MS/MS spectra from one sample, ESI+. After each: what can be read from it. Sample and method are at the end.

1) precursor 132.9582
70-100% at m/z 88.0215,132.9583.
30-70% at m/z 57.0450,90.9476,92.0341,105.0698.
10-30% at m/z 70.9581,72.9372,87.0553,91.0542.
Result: Probably not a sample metabolite as such: iron adduct ion, FeC2H5O3+. Retention 35.6 min.

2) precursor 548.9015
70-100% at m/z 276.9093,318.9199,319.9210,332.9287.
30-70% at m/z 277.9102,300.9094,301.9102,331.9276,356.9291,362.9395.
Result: Likely inorganic or metal-containing ion. Retention 34.4 min.

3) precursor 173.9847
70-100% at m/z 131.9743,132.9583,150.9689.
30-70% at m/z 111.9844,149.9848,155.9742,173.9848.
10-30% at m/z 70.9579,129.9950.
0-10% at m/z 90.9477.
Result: Likely inorganic or metal-containing ion. Retention 34.9 min.

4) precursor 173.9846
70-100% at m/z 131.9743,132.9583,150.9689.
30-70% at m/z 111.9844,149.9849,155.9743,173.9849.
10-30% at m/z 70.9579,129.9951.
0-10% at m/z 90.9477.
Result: Likely inorganic or metal-containing ion. Retention 35.7 min.

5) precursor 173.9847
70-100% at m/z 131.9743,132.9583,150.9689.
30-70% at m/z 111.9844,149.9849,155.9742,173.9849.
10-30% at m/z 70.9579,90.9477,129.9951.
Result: Likely inorganic or metal-containing ion. Retention 37.5 min.

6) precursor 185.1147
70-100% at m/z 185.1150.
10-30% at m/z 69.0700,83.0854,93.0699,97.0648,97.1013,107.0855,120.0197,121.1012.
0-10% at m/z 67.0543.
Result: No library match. No confident formula. Retention 34.4 min.

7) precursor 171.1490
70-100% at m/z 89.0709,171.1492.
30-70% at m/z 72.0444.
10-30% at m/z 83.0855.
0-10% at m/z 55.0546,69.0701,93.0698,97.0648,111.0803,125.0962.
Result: Likely formula C9H18N2O ([M+H]+, ion C9H19N2O+). Retention 37.6 min.
Peak formulas, by exact mass: 171.1492 C9H19N2O+ precursor; 89.0709 C3H9N2O+ loss of C6H10; 83.0855 C6H11+ loss of C3H8N2O; 72.0444 C3H6NO+ loss of C6H13N; 55.0546 C4H7+
Structure candidates for C9H18N2O [M+H]+, most likely first: 3-Cyclohexyl-1,1-dimethylurea, CN(C)C(=O)NC1CCCCC1: 28%; none of these: 72%

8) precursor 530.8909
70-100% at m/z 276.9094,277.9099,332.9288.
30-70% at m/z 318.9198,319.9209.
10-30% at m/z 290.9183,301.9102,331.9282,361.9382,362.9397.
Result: Likely inorganic or metal-containing ion. Retention 34.4 min.

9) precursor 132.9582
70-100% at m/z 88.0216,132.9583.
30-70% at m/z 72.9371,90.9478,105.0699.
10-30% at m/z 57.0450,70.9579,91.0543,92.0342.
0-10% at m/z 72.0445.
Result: Probably not a sample metabolite as such: iron adduct ion, FeC2H5O3+. Retention 35.2 min.

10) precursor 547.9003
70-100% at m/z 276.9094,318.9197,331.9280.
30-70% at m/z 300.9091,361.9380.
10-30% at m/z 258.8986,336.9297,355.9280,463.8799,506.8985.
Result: Likely inorganic or metal-containing ion. Retention 33.6 min.

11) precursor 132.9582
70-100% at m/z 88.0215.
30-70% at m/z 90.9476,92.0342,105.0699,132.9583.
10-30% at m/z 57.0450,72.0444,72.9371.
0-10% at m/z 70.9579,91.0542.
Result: Probably not a sample metabolite as such: iron adduct ion, FeC2H5O3+. Retention 36.1 min.

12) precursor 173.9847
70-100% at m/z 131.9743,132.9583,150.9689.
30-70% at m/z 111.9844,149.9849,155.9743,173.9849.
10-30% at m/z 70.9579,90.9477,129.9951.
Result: Likely inorganic or metal-containing ion. Retention 34.3 min.

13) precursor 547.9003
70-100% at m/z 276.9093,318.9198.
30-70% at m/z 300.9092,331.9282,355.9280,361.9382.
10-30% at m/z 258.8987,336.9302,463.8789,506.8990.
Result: Likely inorganic or metal-containing ion. Retention 36.3 min.

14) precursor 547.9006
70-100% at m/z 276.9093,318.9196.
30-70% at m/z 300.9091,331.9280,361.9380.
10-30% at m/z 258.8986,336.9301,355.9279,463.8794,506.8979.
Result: Likely inorganic or metal-containing ion. Retention 34.4 min.

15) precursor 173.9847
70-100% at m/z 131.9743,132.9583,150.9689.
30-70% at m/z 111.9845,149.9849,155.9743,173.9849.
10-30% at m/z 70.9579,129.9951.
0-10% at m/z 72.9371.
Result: Likely inorganic or metal-containing ion. Retention 38.5 min.

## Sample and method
Species: Mus musculus
Instrument: Thermo Exactive Plus Orbitrap
Sample metadata: material: bone marrow-derived macrophages; genotype: wild type; method: HILIC, positive mode; time: 9 h; treatment: cystine starvation; chromatography: HILIC; XBridge BEH Amide (150 x 2.1mm, 2.5um)
Title: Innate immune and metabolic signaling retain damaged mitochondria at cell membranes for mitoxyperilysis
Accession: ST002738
